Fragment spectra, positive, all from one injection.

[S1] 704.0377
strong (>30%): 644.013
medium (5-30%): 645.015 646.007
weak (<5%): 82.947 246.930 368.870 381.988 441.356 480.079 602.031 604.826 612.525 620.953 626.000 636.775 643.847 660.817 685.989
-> Candidate ion formulas, none certain: C20H23F3KN3O17P+ (69% of fragment height). Elutes at 0.7 min.

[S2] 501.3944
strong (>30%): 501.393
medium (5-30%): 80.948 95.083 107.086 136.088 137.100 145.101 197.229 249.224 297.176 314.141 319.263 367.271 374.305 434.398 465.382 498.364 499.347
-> Best ion formula, uncertain: C32H53O4+. Elutes at 5.1 min.

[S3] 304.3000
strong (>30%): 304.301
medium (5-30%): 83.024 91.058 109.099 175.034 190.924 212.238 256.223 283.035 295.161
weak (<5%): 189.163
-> Best ion formula, uncertain: C21H38N+. Elutes at 4.4 min.

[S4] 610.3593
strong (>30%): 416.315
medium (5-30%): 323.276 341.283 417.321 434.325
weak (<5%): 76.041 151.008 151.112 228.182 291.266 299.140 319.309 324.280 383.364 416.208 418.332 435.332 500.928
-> Best ion formula, uncertain: C32H52NO10+. Estimated probability 0.80. Elutes at 3.6 min.
Annotated peaks: 323.276: C24H35+

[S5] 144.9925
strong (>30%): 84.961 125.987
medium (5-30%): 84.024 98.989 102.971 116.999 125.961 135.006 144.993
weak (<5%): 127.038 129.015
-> Mass differences fit CO to 116.999, CH2O2 to 98.989. Elutes at 0.2 min.

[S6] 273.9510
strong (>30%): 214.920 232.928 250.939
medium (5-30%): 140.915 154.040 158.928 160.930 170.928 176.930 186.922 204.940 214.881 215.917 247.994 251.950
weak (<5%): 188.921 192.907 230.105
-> Reads as inorganic or metal-containing ion. Estimated probability 0.80. Elutes at 0.2 min.

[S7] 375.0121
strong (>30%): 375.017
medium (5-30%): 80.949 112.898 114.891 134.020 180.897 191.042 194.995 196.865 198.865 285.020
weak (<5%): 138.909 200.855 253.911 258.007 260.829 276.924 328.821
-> Reads as inorganic or metal-containing ion. Estimated probability 0.65. Elutes at 0.2 min.

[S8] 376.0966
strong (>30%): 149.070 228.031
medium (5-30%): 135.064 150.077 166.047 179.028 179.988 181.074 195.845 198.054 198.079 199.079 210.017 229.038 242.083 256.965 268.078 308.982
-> COc1ccc2nc(S(=O)Cc3ncc(C(=O)O)c(OC)c3C)[nH]c2c1; C17H17N3O5S, [M+H]+. No standard was run. Elutes at 2.6 min.

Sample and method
Source: Homo sapiens
Mass spectrometer: maXis
Title: DrugMetabolism
